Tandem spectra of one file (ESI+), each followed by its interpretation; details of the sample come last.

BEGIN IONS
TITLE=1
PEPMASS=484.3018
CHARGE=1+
74.0970 10 C4H12N+
96.0812 6 C6H10N+
114.0916 100 C6H12NO+
132.1017 3
227.1758 9 C12H23N2O2+
228.1596 17 C12H22NO3+
240.1232 10 C12H18NO4+
245.1856 8
341.2442 3
484.3020 4 C24H42N3O7+ (precursor)
END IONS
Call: C24H42N3O7+; most likely C24H41N3O7 as [M+H]+. No structure assigned. Observed at 4.1 min.

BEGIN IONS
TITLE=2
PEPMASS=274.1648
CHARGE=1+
69.0705 16 C5H9+
96.0811 42 C6H10N+ loss of C7H14O5
114.0915 100 C6H12NO+ loss of C7H12O4
129.0910 18 C7H13O2+ loss of C6H11NO3
146.1175 7 C7H16NO2+ loss of C6H8O3
178.1225 9 C11H16NO+ loss of C2H8O4
206.1174 20 C12H16NO2+ loss of CH8O3
224.1279 24 C12H18NO3+ loss of CH6O2
228.1592 24 C12H22NO3+ loss of CH2O2
256.1540 9
END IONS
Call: [M+H]+ of C13H23NO5; a weak lead is 6-[(6-methoxy-6-oxohexyl)amino]-6-oxohexanoic acid, COC(=O)CCCCCNC(=O)CCCCC(=O)O or something close to it. Likely class: Fatty Acyls. Observed at 4.2 min.
Structure candidates for C13H23NO5 [M+H]+, most likely first: 6-[(6-methoxy-6-oxohexyl)amino]-6-oxohexanoic acid, COC(=O)CCCCCNC(=O)CCCCC(=O)O (34%) | O=C(O)CCCCCNC(=O)CCCCCC(=O)O (in silico) (4%) | something else (62%)

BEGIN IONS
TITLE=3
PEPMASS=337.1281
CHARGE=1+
114.0915 98
157.1010 70 C12H13+ loss of C5H8O7
173.0969 63 C12H13O+ loss of C5H8O6
187.1111 76
199.1116 70 C14H15O+ loss of C3H6O6
213.0914 60 C14H13O2+ loss of C3H8O5
231.1011 67
245.1173 79 C15H17O3+ loss of C2H4O4
273.1125 100 C16H17O4+ loss of CH2O2 + H2O
291.1239 79 C16H19O5+ loss of CH2O2
END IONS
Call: C17H21O7+; most likely C17H20O7 as [M+H]+. No structure assigned. Observed at 4.2 min.

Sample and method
Source given for the study: environmental samples
Acquired on: Q Exactive HF
Preparation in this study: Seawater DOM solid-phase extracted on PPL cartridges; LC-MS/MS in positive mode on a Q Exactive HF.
Setting: incubation experiment E2
Extract: PPL solid-phase extraction
Material: seawater dissolved organic matter
Method: LC-MS/MS positive mode, Q Exactive HF
Data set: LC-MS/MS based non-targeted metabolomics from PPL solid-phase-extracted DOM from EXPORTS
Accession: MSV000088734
